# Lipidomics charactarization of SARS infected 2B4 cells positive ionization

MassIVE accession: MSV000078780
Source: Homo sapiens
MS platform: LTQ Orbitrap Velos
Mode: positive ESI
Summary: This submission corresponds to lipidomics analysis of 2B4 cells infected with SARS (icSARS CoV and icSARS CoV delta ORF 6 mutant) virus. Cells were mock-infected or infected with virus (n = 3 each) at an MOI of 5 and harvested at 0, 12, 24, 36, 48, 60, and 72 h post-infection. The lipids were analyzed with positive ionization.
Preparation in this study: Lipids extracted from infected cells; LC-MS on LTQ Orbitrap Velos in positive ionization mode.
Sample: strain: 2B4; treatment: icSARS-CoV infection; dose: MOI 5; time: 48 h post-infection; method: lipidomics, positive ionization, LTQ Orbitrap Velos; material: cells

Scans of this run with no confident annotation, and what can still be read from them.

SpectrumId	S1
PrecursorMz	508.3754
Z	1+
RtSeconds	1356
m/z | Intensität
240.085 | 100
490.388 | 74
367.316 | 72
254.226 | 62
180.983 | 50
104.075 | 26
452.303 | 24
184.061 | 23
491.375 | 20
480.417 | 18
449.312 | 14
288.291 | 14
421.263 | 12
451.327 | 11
Tentative composition C26H55NO6P+.

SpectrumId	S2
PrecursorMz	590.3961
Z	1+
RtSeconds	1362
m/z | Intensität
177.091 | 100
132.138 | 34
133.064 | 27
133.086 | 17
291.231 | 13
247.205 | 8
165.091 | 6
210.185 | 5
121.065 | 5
Small ions: 133.086 C6H13O3+, 132.138 C7H18NO+. Formula: undetermined. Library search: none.

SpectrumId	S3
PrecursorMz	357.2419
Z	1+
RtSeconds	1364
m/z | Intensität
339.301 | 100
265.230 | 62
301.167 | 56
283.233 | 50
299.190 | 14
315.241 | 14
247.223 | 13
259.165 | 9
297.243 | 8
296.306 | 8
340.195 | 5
Ion formula C23H33O3+; adduct and structure open. A better scan would help confirm this. Much of the strong signal is not assigned to this ion.

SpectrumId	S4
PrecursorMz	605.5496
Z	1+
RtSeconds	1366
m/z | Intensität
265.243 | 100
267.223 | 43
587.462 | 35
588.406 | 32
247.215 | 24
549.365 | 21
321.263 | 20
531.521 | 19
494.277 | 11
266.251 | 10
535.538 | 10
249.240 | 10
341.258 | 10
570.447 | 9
Ion formula C39H73O4+; adduct and structure open. A better scan would help confirm this. Much of the strong signal is not assigned to this ion.

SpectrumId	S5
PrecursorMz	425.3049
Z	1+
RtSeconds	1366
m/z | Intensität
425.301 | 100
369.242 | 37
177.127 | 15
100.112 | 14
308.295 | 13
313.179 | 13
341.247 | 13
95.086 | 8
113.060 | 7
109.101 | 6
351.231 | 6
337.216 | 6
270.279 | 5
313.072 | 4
Mass differences fit C4H8 to 369.242. Small ions: 113.060 C6H9O2+, 109.101 C8H13+, 100.112 C6H14N+, 95.086 C7H11+. Formula: undetermined. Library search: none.

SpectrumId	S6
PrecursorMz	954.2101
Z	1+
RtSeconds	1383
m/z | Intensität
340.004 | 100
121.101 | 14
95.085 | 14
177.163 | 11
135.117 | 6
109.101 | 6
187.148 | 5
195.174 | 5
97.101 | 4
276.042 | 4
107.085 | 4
Small ions: 135.117 C10H15+, 121.101 C9H13+, 109.101 C8H13+, 95.085 C7H11+. Formula: undetermined. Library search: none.

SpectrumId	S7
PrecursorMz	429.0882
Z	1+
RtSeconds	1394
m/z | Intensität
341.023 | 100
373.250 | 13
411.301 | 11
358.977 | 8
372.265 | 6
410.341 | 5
Reads as siloxane background ion. A better scan would help confirm this.

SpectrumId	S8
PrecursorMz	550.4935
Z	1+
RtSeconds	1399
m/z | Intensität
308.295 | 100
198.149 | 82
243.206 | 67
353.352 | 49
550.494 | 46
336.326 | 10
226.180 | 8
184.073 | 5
Formula candidates: C33H64N3O3+ 0.53. The first would be C33H63N3O3 as [M+H]+. Under C33H64N3O3+: fragment formulas: 353.352 C22H45N2O+, 336.326 C22H42NO+, 308.295 C20H38NO+, 243.206 C13H27N2O2+, 226.180 C13H24NO2+, 198.149 C11H20NO2+. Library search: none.

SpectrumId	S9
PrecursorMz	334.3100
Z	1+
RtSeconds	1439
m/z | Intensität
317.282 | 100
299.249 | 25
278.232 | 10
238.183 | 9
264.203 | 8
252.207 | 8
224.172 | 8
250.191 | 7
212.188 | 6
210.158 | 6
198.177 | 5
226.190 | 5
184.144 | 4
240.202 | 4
Tentative composition C22H40NO+.

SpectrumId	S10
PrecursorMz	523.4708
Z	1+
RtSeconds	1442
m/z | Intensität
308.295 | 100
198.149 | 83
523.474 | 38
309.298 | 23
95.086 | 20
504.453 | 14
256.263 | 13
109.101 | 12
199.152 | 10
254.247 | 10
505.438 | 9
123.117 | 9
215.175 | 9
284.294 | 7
Small ions: 123.117 C9H15+, 109.101 C8H13+, 95.086 C7H11+. Formula: undetermined. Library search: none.

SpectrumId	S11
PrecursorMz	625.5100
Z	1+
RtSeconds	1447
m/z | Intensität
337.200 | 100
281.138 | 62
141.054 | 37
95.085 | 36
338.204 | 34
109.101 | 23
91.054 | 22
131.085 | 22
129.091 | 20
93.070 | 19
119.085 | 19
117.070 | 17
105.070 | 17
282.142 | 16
Small ions: 141.054 C7H9O3+, 131.085 C10H11+, 129.091 C7H13O2+, 119.085 C9H11+, 117.070 C9H9+, 109.101 C8H13+, 105.070 C8H9+, 95.085 C7H11+, 93.070 C7H9+, 91.054 C7H7+. Formula: undetermined. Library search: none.

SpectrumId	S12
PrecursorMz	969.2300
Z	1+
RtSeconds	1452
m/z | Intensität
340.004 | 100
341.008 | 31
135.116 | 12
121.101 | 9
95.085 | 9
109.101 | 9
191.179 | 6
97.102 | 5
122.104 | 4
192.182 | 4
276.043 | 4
Small ions: 135.116 C10H15+, 121.101 C9H13+, 109.101 C8H13+, 95.085 C7H11+. Formula: undetermined. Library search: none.

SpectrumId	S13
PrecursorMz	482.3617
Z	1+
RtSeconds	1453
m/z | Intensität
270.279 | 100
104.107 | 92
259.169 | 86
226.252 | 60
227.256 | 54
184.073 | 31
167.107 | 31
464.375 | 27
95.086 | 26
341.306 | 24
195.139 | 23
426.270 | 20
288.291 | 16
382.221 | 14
Formula candidates: C31H48NO3+ 0.75. The first would be C31H47NO3 as [M+H]+. Under C31H48NO3+: assigned ions: 341.306 C21H41O3+, 270.279 C17H36NO+, 259.169 C17H23O2+, 226.252 C15H32N+, 167.107 C10H15O2+, 104.107 C5H14NO+, 95.086 C7H11+. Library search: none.

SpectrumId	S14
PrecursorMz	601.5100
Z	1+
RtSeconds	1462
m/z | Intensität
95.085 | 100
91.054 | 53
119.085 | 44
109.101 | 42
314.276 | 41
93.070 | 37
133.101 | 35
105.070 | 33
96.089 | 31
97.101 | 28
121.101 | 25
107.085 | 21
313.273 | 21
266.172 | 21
Small ions: 133.101 C10H13+, 121.101 C9H13+, 119.085 C9H11+, 109.101 C8H13+, 107.085 C8H11+, 105.070 C8H9+, 97.101 C7H13+, 95.085 C7H11+, 93.070 C7H9+, 91.054 C7H7+. Formula: undetermined. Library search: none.

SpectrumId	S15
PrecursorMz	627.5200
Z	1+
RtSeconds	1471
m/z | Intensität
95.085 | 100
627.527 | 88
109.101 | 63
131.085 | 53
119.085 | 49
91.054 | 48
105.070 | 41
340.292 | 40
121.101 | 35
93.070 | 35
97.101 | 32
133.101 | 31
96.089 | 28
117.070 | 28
Small ions: 133.101 C10H13+, 131.085 C10H11+, 121.101 C9H13+, 119.085 C9H11+, 117.070 C9H9+, 109.101 C8H13+, 105.070 C8H9+, 97.101 C7H13+, 95.085 C7H11+, 93.070 C7H9+, 91.054 C7H7+. Formula candidates: C37H71O7+ 0.25. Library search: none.

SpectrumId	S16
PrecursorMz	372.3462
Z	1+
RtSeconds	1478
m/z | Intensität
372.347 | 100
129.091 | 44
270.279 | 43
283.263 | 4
Ion formula C22H46NO3+; adduct and structure open. A better scan would help confirm this.
Fragment ions: 372.347 C22H46NO3+ precursor; 283.263 C18H35O2+ (C4H11NO lost); 270.279 C17H36NO+; 129.091 C7H13O2+

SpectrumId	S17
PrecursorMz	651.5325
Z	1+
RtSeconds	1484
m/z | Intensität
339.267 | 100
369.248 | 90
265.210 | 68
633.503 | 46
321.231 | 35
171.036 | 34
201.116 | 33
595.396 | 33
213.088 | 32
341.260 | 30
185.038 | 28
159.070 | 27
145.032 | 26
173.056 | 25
Ion formula C43H71O4+; adduct and structure open. A better scan would help confirm this. Much of the strong signal is not assigned to this ion.

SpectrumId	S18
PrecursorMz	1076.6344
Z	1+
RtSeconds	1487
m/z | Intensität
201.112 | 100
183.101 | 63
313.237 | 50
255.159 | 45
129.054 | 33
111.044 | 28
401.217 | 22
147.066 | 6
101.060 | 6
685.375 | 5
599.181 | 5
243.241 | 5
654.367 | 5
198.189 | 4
Small ions: 129.054 C6H9O3+, 111.044 C6H7O2+, 101.060 C5H9O2+. Formula: undetermined. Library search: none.

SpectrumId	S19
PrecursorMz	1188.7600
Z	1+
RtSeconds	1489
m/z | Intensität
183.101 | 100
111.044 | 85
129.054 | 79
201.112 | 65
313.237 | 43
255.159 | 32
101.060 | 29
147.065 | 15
Small ions: 129.054 C6H9O3+, 111.044 C6H7O2+, 101.060 C5H9O2+. Formula: undetermined. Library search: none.

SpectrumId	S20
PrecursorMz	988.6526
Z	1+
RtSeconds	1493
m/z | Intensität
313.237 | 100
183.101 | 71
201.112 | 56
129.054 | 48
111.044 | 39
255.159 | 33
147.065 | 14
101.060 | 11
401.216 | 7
Tentative composition C52H94NO16+.
Fragment ions: 401.216 C20H33O8+; 313.237 C18H33O4+; 255.159 C14H23O4+; 201.112 C10H17O4+; 183.101 C10H15O3+; 147.065 C6H11O4+; 129.054 C6H9O3+; 111.044 C6H7O2+; 101.060 C5H9O2+

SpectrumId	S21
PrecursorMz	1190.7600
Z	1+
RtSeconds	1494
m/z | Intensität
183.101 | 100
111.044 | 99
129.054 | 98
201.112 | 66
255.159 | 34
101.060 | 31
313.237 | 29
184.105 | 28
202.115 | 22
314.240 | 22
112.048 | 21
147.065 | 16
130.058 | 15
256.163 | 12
Tentative composition C63H106N5O16+. What was isolated is the M+2 isotope of that ion.

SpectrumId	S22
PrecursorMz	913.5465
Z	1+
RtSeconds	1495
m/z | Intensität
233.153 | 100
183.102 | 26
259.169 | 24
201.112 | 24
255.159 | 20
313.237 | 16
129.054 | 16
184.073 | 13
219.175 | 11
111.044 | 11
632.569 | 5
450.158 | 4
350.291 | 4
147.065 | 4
Small ions: 129.054 C6H9O3+, 111.044 C6H7O2+. Formula: undetermined. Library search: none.

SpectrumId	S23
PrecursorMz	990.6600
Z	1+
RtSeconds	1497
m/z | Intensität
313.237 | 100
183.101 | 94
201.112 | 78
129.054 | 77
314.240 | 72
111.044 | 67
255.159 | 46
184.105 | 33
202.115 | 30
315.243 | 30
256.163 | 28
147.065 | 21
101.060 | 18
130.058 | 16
Small ions: 129.054 C6H9O3+, 111.044 C6H7O2+, 101.060 C5H9O2+. Formula: undetermined. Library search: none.

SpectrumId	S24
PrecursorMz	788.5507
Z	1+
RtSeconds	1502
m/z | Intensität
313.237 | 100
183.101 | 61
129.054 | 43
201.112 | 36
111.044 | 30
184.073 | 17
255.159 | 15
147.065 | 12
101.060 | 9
Ion C42H78NO12+, likely [M+NH4]+ of C42H74O12; structure open.
Fragment ions: 313.237 C18H33O4+; 255.159 C14H23O4+; 201.112 C10H17O4+; 184.073 C9H12O4+•; 183.101 C10H15O3+; 147.065 C6H11O4+; 129.054 C6H9O3+; 111.044 C6H7O2+; 101.060 C5H9O2+

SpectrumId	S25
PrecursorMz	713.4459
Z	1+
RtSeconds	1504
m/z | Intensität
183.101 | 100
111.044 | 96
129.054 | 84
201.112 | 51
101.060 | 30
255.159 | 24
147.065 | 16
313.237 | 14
Tentative composition C38H65O12+.
Fragment ions: 313.237 C18H33O4+; 255.159 C14H23O4+; 201.112 C10H17O4+; 183.101 C10H15O3+; 147.065 C6H11O4+; 129.054 C6H9O3+; 111.044 C6H7O2+; 101.060 C5H9O2+
Chance of each structure for C38H64O12 [M+H]+: 12% O=C1CCCCCCCCCCCCC(=O)OCCCCOC(=O)CCCCC(=O)OCCCCOC(=O)CCCCC(=O)OCCCCO1 (in silico); 88% none of these

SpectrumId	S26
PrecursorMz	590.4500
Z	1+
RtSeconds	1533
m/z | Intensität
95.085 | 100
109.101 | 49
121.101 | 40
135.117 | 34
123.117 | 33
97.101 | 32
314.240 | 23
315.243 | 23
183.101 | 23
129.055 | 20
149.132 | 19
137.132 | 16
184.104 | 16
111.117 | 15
Small ions: 149.132 C11H17+, 137.132 C10H17+, 135.117 C10H15+, 129.055 C6H9O3+, 123.117 C9H15+, 121.101 C9H13+, 111.117 C8H15+, 109.101 C8H13+, 97.101 C7H13+, 95.085 C7H11+. Formula: undetermined. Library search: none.

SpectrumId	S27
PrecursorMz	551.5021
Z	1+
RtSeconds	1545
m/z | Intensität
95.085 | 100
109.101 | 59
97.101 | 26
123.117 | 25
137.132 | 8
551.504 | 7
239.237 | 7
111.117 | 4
Ion formula C35H67O4+; adduct and structure open.
Fragment ions: 551.504 C35H67O4+ precursor; 239.237 C16H31O+; 137.132 C10H17+; 123.117 C9H15+; 111.117 C8H15+; 109.101 C8H13+; 97.101 C7H13+; 95.085 C7H11+

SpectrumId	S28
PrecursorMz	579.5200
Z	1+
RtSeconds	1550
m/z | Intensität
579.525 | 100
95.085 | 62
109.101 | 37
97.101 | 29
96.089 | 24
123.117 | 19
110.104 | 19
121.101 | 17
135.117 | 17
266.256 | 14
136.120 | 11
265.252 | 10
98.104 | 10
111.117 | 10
Small ions: 135.117 C10H15+, 123.117 C9H15+, 121.101 C9H13+, 111.117 C8H15+, 109.101 C8H13+, 97.101 C7H13+, 95.085 C7H11+. Formula: undetermined. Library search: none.

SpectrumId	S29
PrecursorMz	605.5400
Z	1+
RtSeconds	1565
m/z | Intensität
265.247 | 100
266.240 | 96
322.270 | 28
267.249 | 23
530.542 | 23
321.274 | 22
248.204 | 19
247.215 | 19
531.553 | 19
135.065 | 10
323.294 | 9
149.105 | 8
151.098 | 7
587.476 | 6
Tentative composition C39H71O4+. What was isolated is the M+2 isotope of that ion.
